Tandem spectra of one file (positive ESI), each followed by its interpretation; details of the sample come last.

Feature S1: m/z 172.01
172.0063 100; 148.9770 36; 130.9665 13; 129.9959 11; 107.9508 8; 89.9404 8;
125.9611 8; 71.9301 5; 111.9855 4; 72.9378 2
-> Likely inorganic or metal-containing ion. (p = 0.80). RT = 77 s

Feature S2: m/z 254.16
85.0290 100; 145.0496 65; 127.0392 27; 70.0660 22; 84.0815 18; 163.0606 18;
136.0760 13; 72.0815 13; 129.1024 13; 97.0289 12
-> By mass alone: 129.1024 C6H13N2O+. No formula scored well. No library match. RT = 79 s

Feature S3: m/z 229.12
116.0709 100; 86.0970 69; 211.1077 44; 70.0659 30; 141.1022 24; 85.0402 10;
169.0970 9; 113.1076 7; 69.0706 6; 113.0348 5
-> By mass alone: 141.1022 C7H13N2O+, 116.0709 C5H10NO2+, 113.1076 C6H13N2+, 86.0970 C5H12N+, 85.0402 C3H5N2O+. Commonly read as 86.0970 (leucine or isoleucine immonium), though other structures fit. No formula scored well. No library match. RT = 81 s

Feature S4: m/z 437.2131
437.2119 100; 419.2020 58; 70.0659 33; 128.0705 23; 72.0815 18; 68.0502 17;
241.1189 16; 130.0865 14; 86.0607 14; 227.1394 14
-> By mass alone: 130.0865 C6H12NO2+, 128.0705 C6H10NO2+, 86.0607 C4H8NO+. No formula scored well. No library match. RT = 81 s

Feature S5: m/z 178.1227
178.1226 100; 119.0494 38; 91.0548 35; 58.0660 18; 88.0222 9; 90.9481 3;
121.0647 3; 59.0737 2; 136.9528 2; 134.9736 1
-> By mass alone: 121.0647 C8H9O+, 91.0548 C7H7+. Commonly read as 91.0548 (benzyl or tropylium), though other structures fit. No formula scored well. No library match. RT = 81 s

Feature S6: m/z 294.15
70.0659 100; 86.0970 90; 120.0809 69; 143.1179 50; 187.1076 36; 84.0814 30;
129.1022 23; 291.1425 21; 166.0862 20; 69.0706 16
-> By mass alone: 143.1179 C7H15N2O+, 129.1022 C6H13N2O+, 120.0809 C8H10N+, 86.0970 C5H12N+, 84.0814 C5H10N+. Commonly read as 120.0809 (phenylalanine immonium), 86.0970 (leucine or isoleucine immonium), 84.0814 (lysine or pipecolate immonium), though other structures fit. No formula scored well. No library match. RT = 82 s

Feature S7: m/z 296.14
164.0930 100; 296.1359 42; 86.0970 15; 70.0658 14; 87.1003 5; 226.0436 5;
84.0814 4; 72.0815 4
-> By mass alone: 164.0930 C7H10N5+, 86.0970 C5H12N+. No formula scored well. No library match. RT = 82 s

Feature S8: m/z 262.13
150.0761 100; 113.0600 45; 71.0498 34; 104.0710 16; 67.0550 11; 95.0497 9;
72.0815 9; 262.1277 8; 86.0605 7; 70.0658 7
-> By mass alone: 113.0600 C6H9O2+, 104.0710 C4H10NO2+, 95.0497 C6H7O+, 86.0605 C4H8NO+. No formula scored well. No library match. RT = 82 s

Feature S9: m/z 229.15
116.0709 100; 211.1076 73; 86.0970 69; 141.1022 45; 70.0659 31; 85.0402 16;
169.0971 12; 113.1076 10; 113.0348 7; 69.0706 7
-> By mass alone: 113.1076 C6H13N2+, 86.0970 C5H12N+. Commonly read as 86.0970 (leucine or isoleucine immonium), though other structures fit. No formula scored well. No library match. RT = 84 s

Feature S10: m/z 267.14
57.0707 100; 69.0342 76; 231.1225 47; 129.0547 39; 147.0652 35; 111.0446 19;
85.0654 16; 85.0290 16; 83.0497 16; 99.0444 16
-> By mass alone: 111.0446 C6H7O2+, 99.0444 C5H7O2+, 85.0654 C5H9O+, 85.0290 C4H5O2+, 83.0497 C5H7O+. No formula scored well. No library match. RT = 84 s

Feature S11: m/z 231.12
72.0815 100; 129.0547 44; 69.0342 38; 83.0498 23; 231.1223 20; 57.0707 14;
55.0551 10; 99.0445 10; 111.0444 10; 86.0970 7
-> No formula scored well. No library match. RT = 84 s

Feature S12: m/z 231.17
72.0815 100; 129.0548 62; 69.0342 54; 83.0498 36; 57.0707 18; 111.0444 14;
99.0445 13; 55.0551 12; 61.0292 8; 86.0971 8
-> By mass alone: 129.0548 C6H9O3+, 99.0445 C5H7O2+, 86.0971 C5H12N+, 83.0498 C5H7O+. No formula scored well. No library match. RT = 84 s

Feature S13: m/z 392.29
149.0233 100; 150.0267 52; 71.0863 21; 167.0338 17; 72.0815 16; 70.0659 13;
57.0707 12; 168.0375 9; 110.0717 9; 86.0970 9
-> By mass alone: 149.0233 C8H5O3+, 110.0717 C5H8N3+, 86.0970 C5H12N+. Commonly read as 149.0233 (phthalate), though other structures fit. No formula scored well. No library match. RT = 86 s

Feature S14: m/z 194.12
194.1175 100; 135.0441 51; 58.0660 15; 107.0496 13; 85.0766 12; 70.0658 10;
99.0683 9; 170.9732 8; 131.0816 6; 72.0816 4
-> By mass alone: 107.0496 C7H7O+. No formula scored well. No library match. RT = 87 s

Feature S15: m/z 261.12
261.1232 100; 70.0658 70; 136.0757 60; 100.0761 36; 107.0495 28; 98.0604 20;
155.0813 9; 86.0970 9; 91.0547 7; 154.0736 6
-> By mass alone: 136.0757 C8H10NO+, 107.0495 C7H7O+, 100.0761 C5H10NO+, 98.0604 C5H8NO+, 91.0547 C7H7+, 86.0970 C5H12N+. Commonly read as 136.0757 (tyrosine immonium), though other structures fit. No formula scored well. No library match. RT = 87 s

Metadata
Organism: Penicillium viridicatum
Acquired on: Q Exactive Plus
Preparation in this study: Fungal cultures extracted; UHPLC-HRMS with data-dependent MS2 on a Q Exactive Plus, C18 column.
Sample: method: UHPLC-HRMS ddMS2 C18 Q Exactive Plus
Title: environmental fungi dataset 01
Repository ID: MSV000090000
